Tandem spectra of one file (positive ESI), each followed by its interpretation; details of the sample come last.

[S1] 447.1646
89.058(0.036), 105.033(0.221) (C7H5O+), 149.023(0.266) (C8H5O3+)
149.059(1.000) (C9H9O2+), 150.062(0.090), 163.075(0.101) (C10H11O2+)
193.086(0.032), 229.069(0.051), 327.142(0.070)
Result: Tentative composition C23H27O9+. Class: Benzene and substituted derivatives. RT 309 s.
Ranked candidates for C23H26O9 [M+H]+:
- O=C(OCCOCCOCCOCCOC(=O)c1ccccc1C(=O)O)c1ccccc1 (in silico) (0.13)
- O=C(OCCOCCOC(=O)c1ccccc1C(=O)OCCOCCO)c1ccccc1 (in silico) (0.06)
- something else (0.81)

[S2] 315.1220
105.033(0.385) (C7H5O+), 149.059(1.000) (C9H9O2+ loss of C9H10O3), 150.062(0.103)
Result: [M+H]+ of C18H18O5; best candidate, uncertain: Diethylene glycol dibenzoate, O=C(OCCOCCOC(=O)c1ccccc1)c1ccccc1. A better scan would help confirm this. RT 312 s.
Ranked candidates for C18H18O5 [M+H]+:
- Diethylene glycol dibenzoate, O=C(OCCOCCOC(=O)c1ccccc1)c1ccccc1 (0.68)
- something else (0.32)

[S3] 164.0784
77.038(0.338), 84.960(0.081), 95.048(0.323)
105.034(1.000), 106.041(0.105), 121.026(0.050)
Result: The ion is C10H11O2+. The selected precursor is its M+1 isotope peak. RT 312 s.

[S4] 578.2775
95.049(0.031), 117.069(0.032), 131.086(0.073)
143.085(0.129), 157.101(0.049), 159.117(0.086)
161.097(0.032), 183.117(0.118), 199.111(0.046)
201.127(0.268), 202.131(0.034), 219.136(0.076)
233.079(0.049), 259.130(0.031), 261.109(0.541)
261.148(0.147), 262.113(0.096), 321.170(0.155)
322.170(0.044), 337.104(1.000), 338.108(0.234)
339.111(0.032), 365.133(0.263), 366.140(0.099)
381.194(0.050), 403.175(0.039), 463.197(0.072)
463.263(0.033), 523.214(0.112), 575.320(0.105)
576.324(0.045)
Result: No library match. Formula: undetermined. Low-mass fragments fit 159.117 C12H15+, 131.086 C10H11+. RT 313 s.

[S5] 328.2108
105.033(0.441) (C7H5O+), 121.028(0.401) (C7H5O2+), 147.117(0.054) (C11H15+ loss of C6H15NO5)
149.059(1.000) (C9H9O2+ loss of C8H21NO3), 165.054(0.938) (C9H9O3+ loss of C8H21NO2), 166.056(0.034)
193.122(0.036), 215.023(0.040), 264.196(0.043) (C16H26NO2+ loss of CH2O2 + H2O)
Result: Ion C17H30NO5+, likely [M+NH4]+ of C17H26O5; structure open. RT 314 s.

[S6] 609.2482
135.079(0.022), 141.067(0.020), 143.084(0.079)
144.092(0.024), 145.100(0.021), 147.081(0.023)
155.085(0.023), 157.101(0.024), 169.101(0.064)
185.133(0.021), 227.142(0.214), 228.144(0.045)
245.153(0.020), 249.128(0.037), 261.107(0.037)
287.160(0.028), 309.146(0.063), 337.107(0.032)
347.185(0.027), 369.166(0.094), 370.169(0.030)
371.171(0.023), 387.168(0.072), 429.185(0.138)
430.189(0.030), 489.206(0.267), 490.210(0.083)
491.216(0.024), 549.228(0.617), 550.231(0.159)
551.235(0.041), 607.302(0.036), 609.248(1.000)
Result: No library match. Formula: undetermined. Losses from the precursor: C2H4O2 to 549.228, C6H12O6 to 429.185. RT 317 s.

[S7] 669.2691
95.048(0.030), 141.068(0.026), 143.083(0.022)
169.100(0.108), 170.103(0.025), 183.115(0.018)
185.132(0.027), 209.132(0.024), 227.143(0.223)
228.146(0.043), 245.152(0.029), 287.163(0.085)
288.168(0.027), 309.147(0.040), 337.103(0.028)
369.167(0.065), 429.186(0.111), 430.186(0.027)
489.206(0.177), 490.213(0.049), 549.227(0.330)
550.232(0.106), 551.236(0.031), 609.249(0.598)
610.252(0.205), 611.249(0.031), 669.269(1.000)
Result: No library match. Formula: undetermined. Losses from the precursor: C2H4O2 to 609.249, C6H12O6 to 489.206. RT 318 s.

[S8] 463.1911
95.085(0.006), 149.061(0.013) (C9H9O2+), 215.023(0.008)
233.078(0.056) (C11H14NaO4+), 261.108(0.011), 271.115(0.013) (C11H20NaO6+ loss of C11H12O3)
286.159(0.006), 341.148(0.006), 347.109(0.193) (C16H20NaO7+ loss of C6H12O2)
348.112(0.034), 461.177(0.008), 461.207(0.008)
461.249(0.016), 461.296(0.006), 463.191(1.000) (C22H32NaO9+ precursor)
Result: Ion C22H32NaO9+, likely [M+Na]+ of C22H32O9; structure open. RT 320 s.

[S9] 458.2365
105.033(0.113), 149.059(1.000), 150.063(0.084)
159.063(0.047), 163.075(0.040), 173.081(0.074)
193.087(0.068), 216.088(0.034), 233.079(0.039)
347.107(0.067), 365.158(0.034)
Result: Tentative composition C22H36NO9+. This ion alone may not settle the call. RT 321 s.

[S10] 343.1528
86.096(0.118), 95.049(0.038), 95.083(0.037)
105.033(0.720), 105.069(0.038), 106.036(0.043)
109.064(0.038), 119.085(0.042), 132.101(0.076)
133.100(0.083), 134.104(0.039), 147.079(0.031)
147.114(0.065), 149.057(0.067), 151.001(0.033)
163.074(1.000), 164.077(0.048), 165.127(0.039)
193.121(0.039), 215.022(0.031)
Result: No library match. Formula: undetermined. Low-mass fragments fit 86.096 C5H12N+. RT 324 s.

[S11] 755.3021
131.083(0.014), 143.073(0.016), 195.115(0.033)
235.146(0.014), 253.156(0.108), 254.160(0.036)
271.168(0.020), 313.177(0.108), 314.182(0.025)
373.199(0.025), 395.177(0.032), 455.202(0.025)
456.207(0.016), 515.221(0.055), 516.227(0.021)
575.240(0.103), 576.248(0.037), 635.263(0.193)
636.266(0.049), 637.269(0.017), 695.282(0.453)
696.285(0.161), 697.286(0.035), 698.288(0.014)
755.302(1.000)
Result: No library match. Formula: undetermined. Losses from the precursor: C2H4O2 to 695.282, C6H12O6 to 575.240. RT 329 s.

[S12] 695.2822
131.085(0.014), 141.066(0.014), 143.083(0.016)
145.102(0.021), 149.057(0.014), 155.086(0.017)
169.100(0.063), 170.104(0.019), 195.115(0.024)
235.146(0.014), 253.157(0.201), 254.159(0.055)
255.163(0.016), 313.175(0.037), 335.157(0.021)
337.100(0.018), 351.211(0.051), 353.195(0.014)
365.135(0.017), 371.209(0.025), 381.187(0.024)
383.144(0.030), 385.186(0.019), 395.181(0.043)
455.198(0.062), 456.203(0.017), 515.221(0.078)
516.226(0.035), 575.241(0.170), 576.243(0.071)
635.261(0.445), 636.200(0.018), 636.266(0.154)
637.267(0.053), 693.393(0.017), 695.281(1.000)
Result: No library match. Formula: undetermined. Losses from the precursor: C2H4O2 to 635.261, C6H12O6 to 515.221. RT 331 s.

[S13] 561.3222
83.084(0.207) (C6H11+), 97.099(0.231), 107.084(0.133)
111.079(0.256) (C5H12NaO+), 125.095(0.750) (C6H14NaO+), 129.089(0.142)
139.074(0.209) (C6H12NaO2+), 143.105(0.248), 153.089(0.247) (C7H14NaO2+)
157.084(0.581) (C6H14NaO3+), 171.100(0.591) (C7H16NaO3+), 175.095(0.419)
189.110(0.871), 213.109(0.601) (C9H18NaO4+), 227.126(1.000) (C10H20NaO4+)
228.129(0.175), 231.122(0.182), 245.136(0.441) (C10H22NaO5+)
331.058(0.167), 353.196(0.141), 355.207(0.612)
356.212(0.171), 369.225(0.291), 371.211(0.165)
373.219(0.682) (C26H29O2+ loss of C7H17NaO4), 374.220(0.125), 383.202(0.167) (C25H28NaO2+ loss of C8H18O4)
387.233(0.532), 397.218(0.124) (C26H30NaO2+ loss of C7H16O4), 401.214(0.393)
402.219(0.132), 415.232(0.232), 525.302(0.277)
543.312(0.383) (C33H44NaO5+ loss of H2O), 544.313(0.128), 559.318(0.290)
Result: Tentative composition C33H46NaO6+. This ion alone may not settle the call. RT 331 s.

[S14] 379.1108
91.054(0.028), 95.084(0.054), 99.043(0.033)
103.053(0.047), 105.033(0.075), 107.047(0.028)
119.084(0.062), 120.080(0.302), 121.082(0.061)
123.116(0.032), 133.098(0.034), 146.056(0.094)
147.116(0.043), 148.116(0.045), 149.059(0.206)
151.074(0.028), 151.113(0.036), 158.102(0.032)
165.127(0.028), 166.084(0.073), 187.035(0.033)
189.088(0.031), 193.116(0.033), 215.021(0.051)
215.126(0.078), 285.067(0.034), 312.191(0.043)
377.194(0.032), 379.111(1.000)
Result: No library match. Formula: undetermined. Low-mass fragments fit 151.113 C10H15O+, 91.054 C7H7+. RT 336 s.

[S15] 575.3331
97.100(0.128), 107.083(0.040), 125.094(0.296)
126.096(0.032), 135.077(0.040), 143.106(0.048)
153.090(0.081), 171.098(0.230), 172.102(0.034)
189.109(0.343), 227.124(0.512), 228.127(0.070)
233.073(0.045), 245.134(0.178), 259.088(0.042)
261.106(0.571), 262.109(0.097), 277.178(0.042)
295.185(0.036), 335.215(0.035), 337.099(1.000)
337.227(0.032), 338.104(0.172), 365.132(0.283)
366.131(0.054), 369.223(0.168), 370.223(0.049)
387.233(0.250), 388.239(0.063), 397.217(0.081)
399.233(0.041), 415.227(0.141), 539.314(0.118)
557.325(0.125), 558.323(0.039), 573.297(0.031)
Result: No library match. Candidate ion formulas, none certain: C29H48N2NaO8+, score 0.54. The first would be C29H48N2O8 as [M+Na]+. If C29H48N2NaO8+: main product ions: 557.325 C29H46N2NaO7+, 337.099 C13H18N2NaO7+, 261.106 C8H18N2NaO6+, 259.088 C17H11N2O+, 245.134 C19H17+, 171.098 C7H16NaO3+, 153.090 C7H14NaO2+, 125.094 C6H14NaO+. Losses from the precursor: H2O to 557.325, 2 H2O to 539.314. RT 345 s.

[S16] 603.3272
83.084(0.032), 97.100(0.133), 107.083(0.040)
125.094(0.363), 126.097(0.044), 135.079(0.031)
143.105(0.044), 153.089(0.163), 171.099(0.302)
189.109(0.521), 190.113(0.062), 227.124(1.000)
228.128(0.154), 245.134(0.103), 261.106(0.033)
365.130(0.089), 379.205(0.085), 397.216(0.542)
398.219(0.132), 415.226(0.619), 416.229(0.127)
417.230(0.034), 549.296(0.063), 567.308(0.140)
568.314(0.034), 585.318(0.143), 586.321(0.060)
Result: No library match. Formula: undetermined. Losses from the precursor: H2O to 585.318, 2 H2O to 567.308. RT 350 s.

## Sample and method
Sample origin: Homo sapiens
Mass spectrometer: maXis
Preparation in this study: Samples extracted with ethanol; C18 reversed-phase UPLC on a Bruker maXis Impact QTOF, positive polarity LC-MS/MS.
Sample: material: oral cavity swab; clinical group: healthy late preterm infant; method: C18 RP-UPLC maXis Impact positive mode
Keywords: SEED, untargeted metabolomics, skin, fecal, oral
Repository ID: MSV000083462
